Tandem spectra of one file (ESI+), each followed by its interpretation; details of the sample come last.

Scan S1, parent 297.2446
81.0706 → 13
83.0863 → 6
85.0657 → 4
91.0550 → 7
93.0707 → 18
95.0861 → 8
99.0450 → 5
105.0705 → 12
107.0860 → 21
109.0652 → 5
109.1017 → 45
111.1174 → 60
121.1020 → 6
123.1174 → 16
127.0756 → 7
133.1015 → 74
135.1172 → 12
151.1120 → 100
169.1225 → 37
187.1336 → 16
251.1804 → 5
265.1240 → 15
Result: By mass alone: 135.1172 C10H15+, 123.1174 C9H15+, 121.1020 C9H13+, 111.1174 C8H15+, 109.1017 C8H13+, 107.0860 C8H11+, 99.0450 C5H7O2+, 95.0861 C7H11+, 93.0707 C7H9+, 91.0550 C7H7+, 83.0863 C6H11+, 81.0706 C6H9+. RT = 396 s

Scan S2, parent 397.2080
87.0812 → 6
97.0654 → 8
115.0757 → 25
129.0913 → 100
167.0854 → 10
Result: Ranked ion formulas (unconfirmed): C17H33O10+ (93% of fragment height); C18H29N4O6+ (96% of fragment height). If right, neutral C17H32O10, [M+H]+. Under C17H33O10+: peaks explained: 167.0854 C13H11+, 129.0913 C7H13O2+, 115.0757 C6H11O2+, 97.0654 C6H9O+, 87.0812 C5H11O+. RT = 373 s

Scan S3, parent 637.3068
83.0498 → 14 <C5H7O+>
147.1171 → 20 <C11H15+>
159.0809 → 6 <C11H11O+>
239.0470 → 11 <C11H12O4P+>
308.0926 → 5
337.0235 → 49
393.0857 → 25 <C15H23O8P2+>
442.3284 → 4
469.1158 → 16
525.1818 → 53 <C25H35O8P2+>
581.2434 → 100 <C29H43O8P2+ (C4H8 lost)>
637.3123 → 24 <C33H51O8P2+ precursor>
Result: Tentatively CC(C)(C)c1ccc(OP2(=O)OCC3(CO2)COP(=O)(Oc2ccc(C(C)(C)C)cc2C(C)(C)C)OC3)c(C(C)(C)C)c1 (C33H50O8P2, [M+H]+). Likely class: Organic phosphoric acids and derivatives. RT = 523 s.
Ranked candidates for C33H50O8P2 [M+H]+: CC(C)(C)c1ccc(OP2(=O)OCC3(CO2)COP(=O)(Oc2ccc(C(C)(C)C)cc2C(C)(C)C)OC3)c(C(C)(C)C)c1 0.65; something else 0.35

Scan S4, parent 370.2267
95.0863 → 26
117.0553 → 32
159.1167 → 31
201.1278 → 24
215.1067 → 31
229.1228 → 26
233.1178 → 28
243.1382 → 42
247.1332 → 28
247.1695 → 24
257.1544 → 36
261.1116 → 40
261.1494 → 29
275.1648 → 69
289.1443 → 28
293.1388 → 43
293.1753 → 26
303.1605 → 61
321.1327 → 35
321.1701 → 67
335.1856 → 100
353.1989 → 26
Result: By mass alone: 159.1167 C12H15+, 117.0553 C5H9O3+, 95.0863 C7H11+. RT = 304 s

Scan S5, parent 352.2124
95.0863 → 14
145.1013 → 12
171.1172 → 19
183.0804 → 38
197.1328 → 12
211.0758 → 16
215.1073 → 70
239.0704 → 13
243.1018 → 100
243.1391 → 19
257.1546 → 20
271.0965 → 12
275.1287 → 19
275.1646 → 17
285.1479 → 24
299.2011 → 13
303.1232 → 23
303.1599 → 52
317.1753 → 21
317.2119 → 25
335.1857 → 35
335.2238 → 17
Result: The ion is C19H30NO5+. RT = 325 s

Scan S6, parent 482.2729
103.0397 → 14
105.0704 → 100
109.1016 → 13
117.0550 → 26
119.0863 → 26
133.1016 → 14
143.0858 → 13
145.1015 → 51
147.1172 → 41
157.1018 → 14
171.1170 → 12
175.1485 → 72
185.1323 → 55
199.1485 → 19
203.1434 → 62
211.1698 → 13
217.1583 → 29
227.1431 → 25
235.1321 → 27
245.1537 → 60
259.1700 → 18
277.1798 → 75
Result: By mass alone: 171.1170 C13H15+, 157.1018 C12H13+, 147.1172 C11H15+, 145.1015 C11H13+, 143.0858 C11H11+, 133.1016 C10H13+, 119.0863 C9H11+, 117.0550 C5H9O3+, 109.1016 C8H13+, 105.0704 C8H9+, 103.0397 C4H7O3+. RT = 352 s

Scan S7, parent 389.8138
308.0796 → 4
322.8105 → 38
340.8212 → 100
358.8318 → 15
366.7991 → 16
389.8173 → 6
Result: Reads as inorganic or metal-containing ion. RT = 858 s

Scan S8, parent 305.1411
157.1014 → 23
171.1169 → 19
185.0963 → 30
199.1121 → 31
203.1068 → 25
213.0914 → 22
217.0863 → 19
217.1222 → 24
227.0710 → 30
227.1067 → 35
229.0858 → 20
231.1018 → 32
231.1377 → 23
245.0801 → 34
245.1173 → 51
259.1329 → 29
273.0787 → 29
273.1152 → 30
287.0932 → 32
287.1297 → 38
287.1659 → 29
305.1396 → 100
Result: Mass differences fit CH4O to 273.1152. By mass alone: 171.1169 C13H15+, 157.1014 C12H13+. RT = 253 s

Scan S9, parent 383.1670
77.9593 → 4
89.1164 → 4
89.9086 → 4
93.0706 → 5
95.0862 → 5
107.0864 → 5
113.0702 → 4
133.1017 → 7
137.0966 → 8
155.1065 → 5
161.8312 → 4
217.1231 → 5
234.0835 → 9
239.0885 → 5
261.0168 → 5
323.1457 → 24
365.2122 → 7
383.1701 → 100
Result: Tentative composition C17H28NaO8+. A better scan would help confirm this. RT = 370 s

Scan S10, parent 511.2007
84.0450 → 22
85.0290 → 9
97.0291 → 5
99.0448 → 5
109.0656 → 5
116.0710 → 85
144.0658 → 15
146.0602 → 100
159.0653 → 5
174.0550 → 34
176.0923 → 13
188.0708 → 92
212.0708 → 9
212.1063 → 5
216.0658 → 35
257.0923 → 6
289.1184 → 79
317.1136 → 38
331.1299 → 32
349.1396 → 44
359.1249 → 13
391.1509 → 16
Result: By mass alone: 144.0658 C6H10NO3+, 116.0710 C5H10NO2+, 85.0290 C4H5O2+, 84.0450 C4H6NO+. Often a marker: 84.0450 (glutamate or glutamine fragment); isomers are possible. RT = 197 s

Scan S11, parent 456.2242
89.0603 → 29 <C4H9O2+>
97.0657 → 18 <C6H9O+>
107.0864 → 21 <C8H11+>
117.0552 → 88 <C5H9O3+>
131.0707 → 100 <C6H11O3+>
133.1023 → 19 <C10H13+>
141.0914 → 58 <C8H13O2+>
151.0762 → 19 <C9H11O2+>
192.1393 → 19 <C12H18NO+>
283.1338 → 19
287.1290 → 17
301.1087 → 18
315.1240 → 21
329.1398 → 23 <C19H21O5+>
343.1561 → 26 <C20H23O5+>
347.1142 → 19
347.1472 → 25
361.1667 → 27 <C20H25O6+ (C2H9NO3 lost)>
389.1588 → 35
403.1745 → 19
407.1736 → 41 <C21H27O8+ (CH7NO lost)>
421.1876 → 24 <C22H29O8+ (H2O + NH3 lost)>
Result: Tentative composition C22H34NO9+. RT = 277 s

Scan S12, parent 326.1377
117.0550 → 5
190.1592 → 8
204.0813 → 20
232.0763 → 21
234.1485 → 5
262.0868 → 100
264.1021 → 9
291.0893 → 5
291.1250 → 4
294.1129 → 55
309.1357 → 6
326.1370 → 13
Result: Ranked ion formulas (unconfirmed): C19H20NO4+ (84% of fragment height). Mass differences fit CH4O to 294.1129. RT = 176 s

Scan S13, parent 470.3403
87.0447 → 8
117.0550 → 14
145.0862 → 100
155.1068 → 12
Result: Ranked ion formulas (unconfirmed): C26H49NO4P+ (78% of fragment height). By mass alone: 117.0550 C5H9O3+, 87.0447 C4H7O2+. RT = 291 s

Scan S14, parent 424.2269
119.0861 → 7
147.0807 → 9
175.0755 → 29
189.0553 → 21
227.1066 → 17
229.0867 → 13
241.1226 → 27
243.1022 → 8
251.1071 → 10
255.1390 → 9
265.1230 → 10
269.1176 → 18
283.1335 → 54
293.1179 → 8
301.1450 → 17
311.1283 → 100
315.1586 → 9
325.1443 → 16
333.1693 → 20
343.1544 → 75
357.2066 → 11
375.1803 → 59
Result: By mass alone: 119.0861 C9H11+. RT = 349 s

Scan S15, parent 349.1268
109.0653 → 23 <C7H9O+>
173.0965 → 24 <C12H13O+>
201.0918 → 27 <C13H13O2+>
215.1062 → 27 <C12H16NaO2+>
225.1276 → 27
229.0867 → 31 <C14H13O3+>
229.1218 → 29 <C13H18NaO2+>
243.1008 → 30 <C13H16NaO3+>
243.1369 → 31 <C14H20NaO2+>
253.1231 → 24
257.1169 → 31
271.0996 → 34
271.1335 → 37
285.1494 → 29
289.1091 → 33 <C16H17O5+ (H5NaO2 lost)>
289.1447 → 25
303.1605 → 30
313.1440 → 25
317.1058 → 27
331.1187 → 38
331.1551 → 54
349.1286 → 100 <C16H22NaO7+ precursor>
Result: The ion is C16H22NaO7+. This ion alone may not settle the call. RT = 226 s

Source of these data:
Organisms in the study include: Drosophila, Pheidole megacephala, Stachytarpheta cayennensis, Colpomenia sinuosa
MS platform: Q Exactive
Sample metadata: method: C18 reverse phase, positive mode, Q Exactive; extract: methanol (100%); material: seawater dissolved organic matter; latitude and longitude as deposited: 21.63 N, 158.05 W
Title: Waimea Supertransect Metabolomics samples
